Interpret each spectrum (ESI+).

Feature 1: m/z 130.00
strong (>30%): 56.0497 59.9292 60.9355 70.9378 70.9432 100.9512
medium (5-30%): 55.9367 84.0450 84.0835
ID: Likely inorganic or metal-containing ion. (p = 0.80). Retention 9.2 min.

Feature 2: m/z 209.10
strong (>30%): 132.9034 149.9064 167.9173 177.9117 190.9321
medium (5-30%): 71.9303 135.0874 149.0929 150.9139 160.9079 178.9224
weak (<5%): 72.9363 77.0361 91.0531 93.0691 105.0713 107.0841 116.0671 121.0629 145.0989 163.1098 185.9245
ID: Likely inorganic or metal-containing ion. (p = 0.80). Retention 9.2 min.

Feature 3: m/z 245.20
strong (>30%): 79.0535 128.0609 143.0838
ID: Likely inorganic or metal-containing ion. A better scan would help confirm this. (p = 0.78). Retention 9.2 min.

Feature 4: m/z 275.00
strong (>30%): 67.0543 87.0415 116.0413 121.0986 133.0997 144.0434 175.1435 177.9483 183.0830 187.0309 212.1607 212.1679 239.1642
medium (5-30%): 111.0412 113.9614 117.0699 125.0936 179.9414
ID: By mass alone: 67.0543 C5H7+. No formula scored well. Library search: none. Retention 9.2 min.

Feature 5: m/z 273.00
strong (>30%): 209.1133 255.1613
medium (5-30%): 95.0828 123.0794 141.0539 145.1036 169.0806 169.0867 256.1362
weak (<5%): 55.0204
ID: Likely inorganic or metal-containing ion. A better scan would help confirm this. (p = 0.78). Retention 9.2 min.

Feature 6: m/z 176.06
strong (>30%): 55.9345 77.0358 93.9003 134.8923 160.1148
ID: Likely inorganic or metal-containing ion. A better scan would help confirm this. (p = 0.78). Retention 9.2 min.

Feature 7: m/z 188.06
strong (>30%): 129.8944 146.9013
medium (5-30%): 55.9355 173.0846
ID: Likely inorganic or metal-containing ion. (p = 0.80). Retention 9.2 min.

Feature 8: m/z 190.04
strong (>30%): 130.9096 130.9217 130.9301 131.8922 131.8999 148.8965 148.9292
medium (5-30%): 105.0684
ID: Likely inorganic or metal-containing ion. A better scan would help confirm this. (p = 0.78). Retention 9.2 min.

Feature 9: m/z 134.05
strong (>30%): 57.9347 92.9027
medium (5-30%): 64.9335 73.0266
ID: Likely inorganic or metal-containing ion. A better scan would help confirm this. (p = 0.78). Retention 9.2 min.

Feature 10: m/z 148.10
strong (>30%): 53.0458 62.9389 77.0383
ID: Likely inorganic or metal-containing ion. A better scan would help confirm this. (p = 0.78). Retention 9.3 min.

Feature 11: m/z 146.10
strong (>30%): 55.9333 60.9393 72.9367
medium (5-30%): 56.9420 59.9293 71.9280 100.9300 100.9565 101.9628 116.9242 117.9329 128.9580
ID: Likely inorganic or metal-containing ion. (p = 0.80). Retention 9.3 min.

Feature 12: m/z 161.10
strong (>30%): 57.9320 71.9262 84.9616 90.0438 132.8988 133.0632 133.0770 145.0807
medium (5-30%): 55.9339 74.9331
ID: Likely inorganic or metal-containing ion. A better scan would help confirm this. (p = 0.78). Retention 9.3 min.

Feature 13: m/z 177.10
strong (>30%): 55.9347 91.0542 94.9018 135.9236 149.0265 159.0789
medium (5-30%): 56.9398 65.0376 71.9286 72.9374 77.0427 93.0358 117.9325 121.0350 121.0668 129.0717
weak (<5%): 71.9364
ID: Likely inorganic or metal-containing ion. A better scan would help confirm this. (p = 0.78). Retention 9.3 min.

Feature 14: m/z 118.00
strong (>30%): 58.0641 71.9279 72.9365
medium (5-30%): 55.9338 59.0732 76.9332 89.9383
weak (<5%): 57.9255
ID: Likely inorganic or metal-containing ion. (p = 0.80). Retention 9.3 min.

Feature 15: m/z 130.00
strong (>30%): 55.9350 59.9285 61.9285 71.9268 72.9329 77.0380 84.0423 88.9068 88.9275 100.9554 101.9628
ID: Likely inorganic or metal-containing ion. A better scan would help confirm this. (p = 0.78). Retention 9.3 min.

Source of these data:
Organism or sample type: Mus musculus
Acquired on: ABI Sciex 5600 TripleTOF
Study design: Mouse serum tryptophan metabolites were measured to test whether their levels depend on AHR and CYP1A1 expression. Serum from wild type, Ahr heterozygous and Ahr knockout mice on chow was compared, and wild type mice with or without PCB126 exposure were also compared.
Treatment: none (chow diet)
Genotype: Ahr heterozygous (Ahr+/-)
Material: serum
Sample: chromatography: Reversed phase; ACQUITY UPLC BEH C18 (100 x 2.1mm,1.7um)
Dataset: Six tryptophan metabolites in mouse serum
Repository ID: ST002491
